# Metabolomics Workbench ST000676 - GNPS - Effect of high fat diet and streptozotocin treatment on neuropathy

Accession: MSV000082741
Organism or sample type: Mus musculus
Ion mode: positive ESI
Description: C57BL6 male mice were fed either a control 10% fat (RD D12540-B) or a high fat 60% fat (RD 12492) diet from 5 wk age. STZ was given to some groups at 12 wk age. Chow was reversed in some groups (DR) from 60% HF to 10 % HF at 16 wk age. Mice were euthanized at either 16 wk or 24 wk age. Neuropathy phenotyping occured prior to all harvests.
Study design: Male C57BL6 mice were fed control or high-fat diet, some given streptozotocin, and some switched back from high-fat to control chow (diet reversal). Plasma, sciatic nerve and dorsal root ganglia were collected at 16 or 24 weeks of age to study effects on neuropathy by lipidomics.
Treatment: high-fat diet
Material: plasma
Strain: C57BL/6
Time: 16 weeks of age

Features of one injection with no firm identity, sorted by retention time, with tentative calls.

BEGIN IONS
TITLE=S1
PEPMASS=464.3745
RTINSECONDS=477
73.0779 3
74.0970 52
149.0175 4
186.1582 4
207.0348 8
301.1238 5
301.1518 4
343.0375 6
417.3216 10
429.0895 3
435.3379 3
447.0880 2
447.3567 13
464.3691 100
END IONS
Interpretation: Small ions: 74.0970 C4H12N+. Candidate ion formulas, none certain: C28H50NO4+, score 0.11.

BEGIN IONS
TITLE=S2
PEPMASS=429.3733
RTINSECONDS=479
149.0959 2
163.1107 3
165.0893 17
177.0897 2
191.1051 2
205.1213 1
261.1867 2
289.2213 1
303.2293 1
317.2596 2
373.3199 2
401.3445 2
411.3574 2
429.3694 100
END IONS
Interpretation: Composition C29H49O2+; not identified further. A better scan would help confirm this.

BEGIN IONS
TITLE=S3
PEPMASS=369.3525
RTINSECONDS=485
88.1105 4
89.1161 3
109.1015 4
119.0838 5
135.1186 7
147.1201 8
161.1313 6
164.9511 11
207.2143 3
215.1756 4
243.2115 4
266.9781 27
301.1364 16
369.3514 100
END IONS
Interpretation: Small ions: 109.1015 C8H13+.

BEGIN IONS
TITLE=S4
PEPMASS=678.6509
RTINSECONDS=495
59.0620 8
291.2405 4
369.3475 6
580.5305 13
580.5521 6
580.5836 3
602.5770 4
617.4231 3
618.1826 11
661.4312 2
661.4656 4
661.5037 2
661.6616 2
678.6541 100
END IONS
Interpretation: Unassigned.

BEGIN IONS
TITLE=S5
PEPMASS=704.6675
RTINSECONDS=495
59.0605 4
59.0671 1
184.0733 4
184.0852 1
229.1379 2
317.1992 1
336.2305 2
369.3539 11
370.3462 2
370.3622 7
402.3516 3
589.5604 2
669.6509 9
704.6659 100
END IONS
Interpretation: Small ions: 59.0605 C2H7N2+.

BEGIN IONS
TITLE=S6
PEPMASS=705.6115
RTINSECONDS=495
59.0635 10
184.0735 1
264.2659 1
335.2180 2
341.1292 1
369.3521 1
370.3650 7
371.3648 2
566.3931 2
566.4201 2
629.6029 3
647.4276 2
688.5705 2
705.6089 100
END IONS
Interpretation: Tentative composition C43H81N2O5+. Another ion of the same compound would help confirm this.

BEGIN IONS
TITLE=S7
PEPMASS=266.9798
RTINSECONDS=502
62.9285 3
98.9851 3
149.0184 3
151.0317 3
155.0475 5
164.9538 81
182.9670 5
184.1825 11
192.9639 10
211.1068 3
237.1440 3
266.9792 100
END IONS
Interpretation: Likely inorganic or metal-containing ion. Estimated probability 0.80.

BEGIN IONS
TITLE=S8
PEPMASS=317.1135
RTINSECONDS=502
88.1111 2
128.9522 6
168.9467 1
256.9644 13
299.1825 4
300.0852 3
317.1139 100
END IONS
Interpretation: Neutral losses: NH3 to 300.0852. Small ions: 88.1111 C5H14N+.

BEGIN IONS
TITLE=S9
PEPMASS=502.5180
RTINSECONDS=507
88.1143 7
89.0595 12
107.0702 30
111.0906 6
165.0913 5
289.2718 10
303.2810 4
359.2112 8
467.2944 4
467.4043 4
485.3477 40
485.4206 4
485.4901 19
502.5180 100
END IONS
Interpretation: Neutral losses: NH3 to 485.4901. Small ions: 107.0702 C4H11O3+, 89.0595 C4H9O2+. Possible markers: 89.0595 (polyethylene glycol unit).

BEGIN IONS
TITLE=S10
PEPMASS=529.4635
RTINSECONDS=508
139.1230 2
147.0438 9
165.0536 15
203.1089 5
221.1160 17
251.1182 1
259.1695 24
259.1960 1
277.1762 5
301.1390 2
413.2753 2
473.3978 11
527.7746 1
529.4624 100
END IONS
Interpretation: [M+H]+ of C35H60O3; a weak lead is CCCCCCCCCCCCCCCCCCOC(=O)C=Cc1cc(C(C)(C)C)c(O)c(C(C)(C)C)c1 or something close to it. Estimated probability 0.67.
Possible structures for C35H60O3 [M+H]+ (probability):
CCCCCCCCCCCCCCCCCCOC(=O)C=Cc1cc(C(C)(C)C)c(O)c(C(C)(C)C)c1: 67%
not listed: 33%
Peak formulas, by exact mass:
147.0438 C9H7O2+
165.0536 C9H9O3+
221.1160 C13H17O3+
259.1695 C17H23O2+
473.3978 C31H53O3+
529.4624 C35H61O3+ (precursor)

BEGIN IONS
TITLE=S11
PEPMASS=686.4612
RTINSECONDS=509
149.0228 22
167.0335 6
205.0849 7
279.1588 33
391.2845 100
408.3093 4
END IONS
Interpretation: Candidate ion formulas, none certain: C33H69NO11P+, score 0.18; C40H64NO8+, score 0.12; C38H65NNaO8+, score 0.09.

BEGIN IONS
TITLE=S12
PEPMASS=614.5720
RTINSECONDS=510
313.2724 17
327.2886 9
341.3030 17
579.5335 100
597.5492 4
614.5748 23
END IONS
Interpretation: Tentative composition C37H76NO5+.
Peak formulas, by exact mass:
313.2724 C19H37O3+
327.2886 C20H39O3+
341.3030 C21H41O3+
579.5335 C37H71O4+
597.5492 C37H73O5+
614.5748 C37H76NO5+ (precursor)

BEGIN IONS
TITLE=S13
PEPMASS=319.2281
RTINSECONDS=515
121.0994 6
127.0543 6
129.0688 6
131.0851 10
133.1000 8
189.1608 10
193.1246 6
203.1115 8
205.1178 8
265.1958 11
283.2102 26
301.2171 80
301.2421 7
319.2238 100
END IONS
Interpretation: Neutral losses: H2O to 301.2171, 3 H2O to 265.1958. Small ions: 131.0851 C10H11+.

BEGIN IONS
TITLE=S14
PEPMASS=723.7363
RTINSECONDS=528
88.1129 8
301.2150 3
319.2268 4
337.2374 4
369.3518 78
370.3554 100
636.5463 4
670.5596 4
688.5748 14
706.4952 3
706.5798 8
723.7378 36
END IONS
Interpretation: Candidate ion formulas, none certain: C46H95N2O3+, score 0.60. Top candidate: [M+H]+ of C46H94N2O3. If C46H95N2O3+: fragments: 369.3518 C27H45+, 88.1129 C5H14N+.

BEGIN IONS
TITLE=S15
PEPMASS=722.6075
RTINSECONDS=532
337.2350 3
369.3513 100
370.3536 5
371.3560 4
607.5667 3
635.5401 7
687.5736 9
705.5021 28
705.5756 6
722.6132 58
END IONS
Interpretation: Probably CE 20:4;O2, C47H76O4, as [M+NH4]+. Estimated probability 0.87.
Peak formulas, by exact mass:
369.3513 C27H45+
635.5401 C43H71O3+
687.5736 C47H75O3+
722.6132 C47H80NO4+ (precursor)
